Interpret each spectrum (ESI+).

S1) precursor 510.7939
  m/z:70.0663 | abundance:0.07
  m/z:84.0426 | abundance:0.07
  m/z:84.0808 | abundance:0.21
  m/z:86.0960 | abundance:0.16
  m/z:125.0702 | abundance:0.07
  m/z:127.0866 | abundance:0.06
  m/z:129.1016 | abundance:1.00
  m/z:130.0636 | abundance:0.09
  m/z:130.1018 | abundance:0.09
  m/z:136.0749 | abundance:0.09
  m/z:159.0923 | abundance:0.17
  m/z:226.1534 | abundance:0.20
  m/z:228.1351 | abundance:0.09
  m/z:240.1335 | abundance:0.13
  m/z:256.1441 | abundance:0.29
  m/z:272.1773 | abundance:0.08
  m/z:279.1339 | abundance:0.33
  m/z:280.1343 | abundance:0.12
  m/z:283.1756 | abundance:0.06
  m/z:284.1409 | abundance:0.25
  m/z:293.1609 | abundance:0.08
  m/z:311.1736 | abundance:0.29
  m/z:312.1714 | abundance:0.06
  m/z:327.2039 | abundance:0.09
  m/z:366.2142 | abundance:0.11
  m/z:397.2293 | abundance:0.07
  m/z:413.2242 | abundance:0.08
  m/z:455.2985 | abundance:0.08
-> Small ions: 127.0866 C6H11N2O+, 86.0960 C5H12N+, 84.0808 C5H10N+. Commonly read as 86.0960 (leucine or isoleucine immonium), 84.0808 (lysine or pipecolate immonium), though other structures fit. No formula scored well. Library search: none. Retention time: 235 s.

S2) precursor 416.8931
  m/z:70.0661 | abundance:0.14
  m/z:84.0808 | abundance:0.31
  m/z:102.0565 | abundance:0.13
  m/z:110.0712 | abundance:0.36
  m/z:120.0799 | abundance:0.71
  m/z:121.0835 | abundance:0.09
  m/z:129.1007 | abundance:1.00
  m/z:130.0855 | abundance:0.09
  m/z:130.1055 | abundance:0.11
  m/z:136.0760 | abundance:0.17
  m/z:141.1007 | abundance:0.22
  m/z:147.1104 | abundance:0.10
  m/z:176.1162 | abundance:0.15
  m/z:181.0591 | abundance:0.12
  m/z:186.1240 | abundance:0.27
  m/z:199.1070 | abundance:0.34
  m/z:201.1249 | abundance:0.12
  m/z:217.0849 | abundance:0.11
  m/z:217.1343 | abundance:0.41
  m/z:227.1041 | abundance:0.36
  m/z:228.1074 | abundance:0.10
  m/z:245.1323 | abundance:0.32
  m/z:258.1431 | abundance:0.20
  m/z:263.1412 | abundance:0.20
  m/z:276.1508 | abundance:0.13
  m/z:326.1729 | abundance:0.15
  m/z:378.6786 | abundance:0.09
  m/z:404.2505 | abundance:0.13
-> Small ions: 136.0760 C8H10NO+, 120.0799 C8H10N+, 84.0808 C5H10N+. Commonly read as 136.0760 (tyrosine immonium), 120.0799 (phenylalanine immonium), 84.0808 (lysine or pipecolate immonium), though other structures fit. No formula scored well. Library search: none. Retention time: 230 s.

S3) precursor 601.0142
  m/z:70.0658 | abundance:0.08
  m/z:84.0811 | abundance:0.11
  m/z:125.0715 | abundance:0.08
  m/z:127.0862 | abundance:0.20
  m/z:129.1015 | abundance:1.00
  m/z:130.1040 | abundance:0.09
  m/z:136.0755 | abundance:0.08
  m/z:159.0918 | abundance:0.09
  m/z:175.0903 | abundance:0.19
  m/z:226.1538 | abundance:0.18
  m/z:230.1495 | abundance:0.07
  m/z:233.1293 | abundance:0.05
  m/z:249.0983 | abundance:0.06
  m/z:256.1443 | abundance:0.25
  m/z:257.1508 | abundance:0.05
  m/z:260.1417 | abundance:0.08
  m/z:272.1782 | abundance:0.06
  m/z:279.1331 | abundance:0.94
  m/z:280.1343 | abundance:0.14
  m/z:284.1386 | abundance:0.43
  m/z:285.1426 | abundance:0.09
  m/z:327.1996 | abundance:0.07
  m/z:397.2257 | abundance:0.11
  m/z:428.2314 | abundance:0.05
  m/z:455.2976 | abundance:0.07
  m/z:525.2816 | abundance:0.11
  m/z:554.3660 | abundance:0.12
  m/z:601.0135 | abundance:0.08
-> Small ions: 136.0755 C8H10NO+, 125.0715 C6H9N2O+, 84.0811 C5H10N+, 70.0658 C4H8N+. No formula scored well. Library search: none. Retention time: 233 s.

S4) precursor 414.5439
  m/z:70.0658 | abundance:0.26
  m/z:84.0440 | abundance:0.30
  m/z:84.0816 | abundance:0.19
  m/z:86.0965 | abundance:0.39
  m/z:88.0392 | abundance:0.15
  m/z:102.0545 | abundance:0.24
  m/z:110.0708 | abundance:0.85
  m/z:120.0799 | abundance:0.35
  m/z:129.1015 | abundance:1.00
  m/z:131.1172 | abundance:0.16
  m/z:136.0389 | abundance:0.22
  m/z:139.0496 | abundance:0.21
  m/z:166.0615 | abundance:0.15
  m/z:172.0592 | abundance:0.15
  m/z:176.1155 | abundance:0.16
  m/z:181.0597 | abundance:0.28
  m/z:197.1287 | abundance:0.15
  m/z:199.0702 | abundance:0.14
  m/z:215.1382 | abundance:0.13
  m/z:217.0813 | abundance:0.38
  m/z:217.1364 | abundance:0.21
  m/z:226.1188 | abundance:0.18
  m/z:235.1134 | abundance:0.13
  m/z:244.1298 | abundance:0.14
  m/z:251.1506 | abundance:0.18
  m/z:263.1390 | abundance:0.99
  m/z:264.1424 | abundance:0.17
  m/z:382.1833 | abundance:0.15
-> Small ions: 139.0496 C6H7N2O2+, 120.0799 C8H10N+, 102.0545 C4H8NO2+, 88.0392 C3H6NO2+, 86.0965 C5H12N+, 84.0440 C4H6NO+, 70.0658 C4H8N+. Commonly read as 120.0799 (phenylalanine immonium), 86.0965 (leucine or isoleucine immonium), 84.0440 (glutamate or glutamine fragment), though other structures fit. No formula scored well. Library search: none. Retention time: 228 s.

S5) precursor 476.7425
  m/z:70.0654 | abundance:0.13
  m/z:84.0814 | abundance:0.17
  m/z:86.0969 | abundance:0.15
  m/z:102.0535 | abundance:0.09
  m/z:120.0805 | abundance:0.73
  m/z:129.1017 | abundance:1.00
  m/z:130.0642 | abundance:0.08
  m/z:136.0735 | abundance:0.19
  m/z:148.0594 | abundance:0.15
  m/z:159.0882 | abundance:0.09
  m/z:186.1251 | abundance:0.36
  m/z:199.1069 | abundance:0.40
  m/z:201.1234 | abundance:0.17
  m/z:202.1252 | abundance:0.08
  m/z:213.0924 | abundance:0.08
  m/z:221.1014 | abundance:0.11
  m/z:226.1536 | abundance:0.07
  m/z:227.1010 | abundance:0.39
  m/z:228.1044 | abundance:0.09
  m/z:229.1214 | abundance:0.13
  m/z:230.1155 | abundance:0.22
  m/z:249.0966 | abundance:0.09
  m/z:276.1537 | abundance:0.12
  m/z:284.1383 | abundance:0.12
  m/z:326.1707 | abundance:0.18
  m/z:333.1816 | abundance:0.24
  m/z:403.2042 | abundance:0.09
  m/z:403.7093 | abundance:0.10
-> Small ions: 130.0642 C9H8N+, 120.0805 C8H10N+, 86.0969 C5H12N+, 84.0814 C5H10N+, 70.0654 C4H8N+. Commonly read as 120.0805 (phenylalanine immonium), 84.0814 (lysine or pipecolate immonium), though other structures fit. No formula scored well. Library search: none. Retention time: 234 s.

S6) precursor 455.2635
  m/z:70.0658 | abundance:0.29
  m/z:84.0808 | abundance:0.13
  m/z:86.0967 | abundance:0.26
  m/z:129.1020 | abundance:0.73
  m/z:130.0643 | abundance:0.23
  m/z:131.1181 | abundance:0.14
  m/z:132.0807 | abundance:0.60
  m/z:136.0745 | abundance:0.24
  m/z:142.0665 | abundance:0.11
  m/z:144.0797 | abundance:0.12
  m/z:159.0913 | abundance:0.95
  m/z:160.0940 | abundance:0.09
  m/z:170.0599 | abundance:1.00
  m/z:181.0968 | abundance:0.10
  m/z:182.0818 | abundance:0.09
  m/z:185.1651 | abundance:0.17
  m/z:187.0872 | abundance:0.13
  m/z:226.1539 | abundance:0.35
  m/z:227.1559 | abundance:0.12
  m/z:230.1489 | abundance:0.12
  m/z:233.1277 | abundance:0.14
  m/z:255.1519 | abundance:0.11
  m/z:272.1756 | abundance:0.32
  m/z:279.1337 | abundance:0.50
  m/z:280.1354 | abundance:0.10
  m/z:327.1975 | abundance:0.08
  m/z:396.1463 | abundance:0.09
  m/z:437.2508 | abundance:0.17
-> Best ion formula, uncertain: C25H35N4O4+. Estimated probability 0.52. Retention time: 230 s.
Structure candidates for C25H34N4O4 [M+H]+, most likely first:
  NC(Cc1c[nH]c2ccccc12)C(=O)N1CCC(C(=O)NCC2CCC(C(=O)O)CC2)CC1: 21%
  none of these: 79%
Peak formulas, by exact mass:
  m/z 70.0658 C4H8N+
  m/z 84.0808 C5H10N+
  m/z 86.0967 C5H12N+
  m/z 129.1020 C6H13N2O+
  m/z 130.0643 C9H8N+
  m/z 131.1181 C6H15N2O+
  m/z 132.0807 C9H10N+
  m/z 136.0745 C8H10NO+
  m/z 144.0797 C10H10N+
  m/z 159.0913 C10H11N2+
  m/z 170.0599 C11H8NO+
  m/z 181.0968 C9H13N2O2+
  m/z 185.1651 C10H21N2O+
  m/z 187.0872 C11H11N2O+
  m/z 226.1539 C11H20N3O2+
  m/z 230.1489 C10H20N3O3+
  m/z 233.1277 C13H17N2O2+
  m/z 272.1756 C16H22N3O+ (C9H13NO3 lost)
  m/z 279.1337 C14H19N2O4+ (C11H16N2 lost)
  m/z 437.2508 C25H33N4O3+ (H2O lost)

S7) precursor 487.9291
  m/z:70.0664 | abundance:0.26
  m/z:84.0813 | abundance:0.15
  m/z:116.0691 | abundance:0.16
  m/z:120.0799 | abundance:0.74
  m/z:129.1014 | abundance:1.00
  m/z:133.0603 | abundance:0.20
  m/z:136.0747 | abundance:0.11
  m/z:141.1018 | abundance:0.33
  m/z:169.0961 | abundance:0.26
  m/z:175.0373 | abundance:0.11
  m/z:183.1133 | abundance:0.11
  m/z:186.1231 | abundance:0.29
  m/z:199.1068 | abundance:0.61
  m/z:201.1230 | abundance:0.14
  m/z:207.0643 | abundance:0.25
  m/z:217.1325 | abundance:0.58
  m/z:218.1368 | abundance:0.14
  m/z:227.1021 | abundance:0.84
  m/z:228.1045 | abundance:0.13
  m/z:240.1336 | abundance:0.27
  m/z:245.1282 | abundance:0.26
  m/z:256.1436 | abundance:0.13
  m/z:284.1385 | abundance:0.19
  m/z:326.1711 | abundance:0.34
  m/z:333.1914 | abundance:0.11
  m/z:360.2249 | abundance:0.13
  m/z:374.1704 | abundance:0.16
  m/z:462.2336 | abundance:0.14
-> Small ions: 120.0799 C8H10N+, 84.0813 C5H10N+. Commonly read as 120.0799 (phenylalanine immonium), 84.0813 (lysine or pipecolate immonium), though other structures fit. No formula scored well. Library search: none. Retention time: 232 s.

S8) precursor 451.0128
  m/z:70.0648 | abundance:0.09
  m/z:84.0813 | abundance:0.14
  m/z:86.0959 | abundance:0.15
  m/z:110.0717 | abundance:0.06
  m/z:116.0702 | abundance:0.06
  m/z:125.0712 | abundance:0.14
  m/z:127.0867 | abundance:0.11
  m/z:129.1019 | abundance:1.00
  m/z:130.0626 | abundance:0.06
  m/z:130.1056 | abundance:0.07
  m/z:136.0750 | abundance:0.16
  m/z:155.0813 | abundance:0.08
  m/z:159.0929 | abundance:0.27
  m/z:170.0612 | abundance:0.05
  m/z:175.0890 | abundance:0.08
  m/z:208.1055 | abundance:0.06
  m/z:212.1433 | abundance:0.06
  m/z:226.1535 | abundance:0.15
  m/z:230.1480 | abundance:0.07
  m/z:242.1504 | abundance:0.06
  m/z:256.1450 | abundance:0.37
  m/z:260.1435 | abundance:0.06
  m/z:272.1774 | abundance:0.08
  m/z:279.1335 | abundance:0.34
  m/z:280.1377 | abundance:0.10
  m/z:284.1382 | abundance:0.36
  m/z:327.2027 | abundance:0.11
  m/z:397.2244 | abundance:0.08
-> Small ions: 127.0867 C6H11N2O+, 125.0712 C6H9N2O+, 116.0702 C5H10NO2+, 86.0959 C5H12N+, 84.0813 C5H10N+, 70.0648 C4H8N+. No formula scored well. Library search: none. Retention time: 234 s.

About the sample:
Source given for the study: food fermentation metagenome
Mass spectrometer: maXis
Preparation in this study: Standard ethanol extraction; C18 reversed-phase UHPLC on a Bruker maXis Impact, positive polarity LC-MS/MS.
Run details: method: C18 RP-UHPLC, positive, maXis Impact; material: cheddar cheese; food category: Cheese_cow_hard; extract: ethanol
Project: GFOP - Food - Plate7 cheese
Tags: Global FoodOmics Food cheese untargeted
